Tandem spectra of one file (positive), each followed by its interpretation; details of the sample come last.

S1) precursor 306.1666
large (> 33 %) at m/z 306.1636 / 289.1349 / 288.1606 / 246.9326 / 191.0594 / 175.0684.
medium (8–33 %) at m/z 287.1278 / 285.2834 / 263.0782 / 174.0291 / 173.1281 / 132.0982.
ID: Ion formula C12H24N3O6+; adduct and structure open. A better scan would help confirm this. Observed at 58 s.

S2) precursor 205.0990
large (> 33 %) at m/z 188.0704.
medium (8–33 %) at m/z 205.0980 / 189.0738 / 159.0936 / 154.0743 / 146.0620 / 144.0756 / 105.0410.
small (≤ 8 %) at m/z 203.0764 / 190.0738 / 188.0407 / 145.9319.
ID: [M+H]+ of C11H12N2O2, probably Tryptophan, NC(Cc1c[nH]c2ccccc12)C(=O)O. Likely class: Indoles and derivatives. (p = 0.80). Observed at 61 s.
Possible structures for C11H12N2O2 [M+H]+ (probability): Tryptophan, NC(Cc1c[nH]c2ccccc12)C(=O)O 0.80; not listed 0.20
Assigned peaks: 146.0620 = C9H8NO+; 159.0936 = C10H11N2+ tryptophan immonium; 188.0704 = C11H10NO2+; 205.0980 = C11H13N2O2+ precursor

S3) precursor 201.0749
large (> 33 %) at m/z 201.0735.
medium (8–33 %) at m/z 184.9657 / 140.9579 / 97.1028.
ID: Likely inorganic or metal-containing ion. A better scan would help confirm this. (p = 0.78). Observed at 65 s.

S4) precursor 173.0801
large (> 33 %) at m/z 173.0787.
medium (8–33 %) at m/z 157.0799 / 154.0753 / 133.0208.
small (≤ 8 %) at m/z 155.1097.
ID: Tentative composition C6H14NaO4+. This ion alone may not settle the call. Observed at 62 s.

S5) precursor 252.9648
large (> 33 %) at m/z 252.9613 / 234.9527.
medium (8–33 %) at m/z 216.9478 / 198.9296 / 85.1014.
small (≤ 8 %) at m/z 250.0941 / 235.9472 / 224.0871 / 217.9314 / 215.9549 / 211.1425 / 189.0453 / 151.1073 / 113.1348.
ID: Likely inorganic or metal-containing ion. (p = 0.80). Observed at 64 s.

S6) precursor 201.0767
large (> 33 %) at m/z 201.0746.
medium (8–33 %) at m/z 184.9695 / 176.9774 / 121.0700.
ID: Likely inorganic or metal-containing ion. A better scan would help confirm this. (p = 0.78). Observed at 60 s.

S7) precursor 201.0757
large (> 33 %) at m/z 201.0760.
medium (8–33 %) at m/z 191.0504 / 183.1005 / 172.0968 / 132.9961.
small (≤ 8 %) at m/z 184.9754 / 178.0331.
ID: Likely inorganic or metal-containing ion. A better scan would help confirm this. (p = 0.76). Observed at 62 s.

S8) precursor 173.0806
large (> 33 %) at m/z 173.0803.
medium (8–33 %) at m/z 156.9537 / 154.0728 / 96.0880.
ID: Tentative composition C6H14NaO4+. This ion alone may not settle the call. Observed at 66 s.

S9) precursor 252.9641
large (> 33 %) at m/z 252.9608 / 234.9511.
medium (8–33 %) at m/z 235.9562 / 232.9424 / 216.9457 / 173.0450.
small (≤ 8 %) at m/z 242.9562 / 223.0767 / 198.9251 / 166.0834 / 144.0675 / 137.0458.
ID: Likely inorganic or metal-containing ion. (p = 0.80). Observed at 66 s.

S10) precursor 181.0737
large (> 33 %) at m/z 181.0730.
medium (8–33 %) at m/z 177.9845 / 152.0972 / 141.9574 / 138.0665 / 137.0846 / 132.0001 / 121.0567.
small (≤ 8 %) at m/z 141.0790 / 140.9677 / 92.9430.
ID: Tentative composition C7H9N4O2+. Observed at 64 s.

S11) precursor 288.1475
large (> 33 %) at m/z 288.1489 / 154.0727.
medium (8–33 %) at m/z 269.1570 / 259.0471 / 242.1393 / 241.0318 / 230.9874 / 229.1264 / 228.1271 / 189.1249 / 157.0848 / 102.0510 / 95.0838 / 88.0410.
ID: Mass differences fit C2H4O2 to 228.1271. By mass alone: 88.0410 C3H6NO2+. Observed at 55 s.

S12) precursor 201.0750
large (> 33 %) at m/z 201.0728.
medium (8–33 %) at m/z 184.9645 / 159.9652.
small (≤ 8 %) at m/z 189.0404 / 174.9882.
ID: Likely inorganic or metal-containing ion. A better scan would help confirm this. (p = 0.78). Observed at 61 s.

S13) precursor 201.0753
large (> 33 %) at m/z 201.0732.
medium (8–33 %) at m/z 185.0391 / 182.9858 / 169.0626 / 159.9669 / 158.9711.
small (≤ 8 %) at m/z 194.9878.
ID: Likely inorganic or metal-containing ion. A better scan would help confirm this. (p = 0.78). Observed at 63 s.

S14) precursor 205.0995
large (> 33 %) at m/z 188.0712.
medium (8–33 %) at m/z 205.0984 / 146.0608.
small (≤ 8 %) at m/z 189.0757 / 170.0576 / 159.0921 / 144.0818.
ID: [M+H]+ of C11H12N2O2, probably Tryptophan, NC(Cc1c[nH]c2ccccc12)C(=O)O. Likely class: Indoles and derivatives. (p = 0.82). Observed at 64 s.
Possible structures for C11H12N2O2 [M+H]+ (probability): Tryptophan, NC(Cc1c[nH]c2ccccc12)C(=O)O 0.82; not listed 0.18
Assigned peaks: 144.0818 = C10H10N+; 146.0608 = C9H8NO+; 159.0921 = C10H11N2+ tryptophan immonium; 188.0712 = C11H10NO2+; 205.0984 = C11H13N2O2+ precursor

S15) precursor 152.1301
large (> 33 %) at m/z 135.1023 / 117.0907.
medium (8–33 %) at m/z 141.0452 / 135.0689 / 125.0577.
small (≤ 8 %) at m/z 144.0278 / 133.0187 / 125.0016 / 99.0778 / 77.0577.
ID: Ion C6H18NO3+, likely [M+NH4]+ of C6H14O3; structure open. A better scan would help confirm this. (p = 0.92). Observed at 56 s.
Possible structures for C6H14O3 [M+NH4]+ (probability): 1,1'-oxydi-2-propanol, CC(O)COCC(C)O 0.12; 2-(2-Ethoxyethoxy)ethanol, CCOCCOCCO 0.09; not listed 0.79
Assigned peaks: 117.0907 = C6H13O2+; 135.1023 = C6H15O3+

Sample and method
Species: Homo sapiens
Acquired on: maXis
Study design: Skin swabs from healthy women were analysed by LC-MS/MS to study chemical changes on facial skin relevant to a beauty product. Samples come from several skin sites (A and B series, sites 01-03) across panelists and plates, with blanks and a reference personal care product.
Method: C18 reverse phase, ESI positive, maXis
Material: facial skin swab
Clinical group: healthy
Extract: ethanol-water 1:1
Dataset: Shiseido skin samples
MassIVE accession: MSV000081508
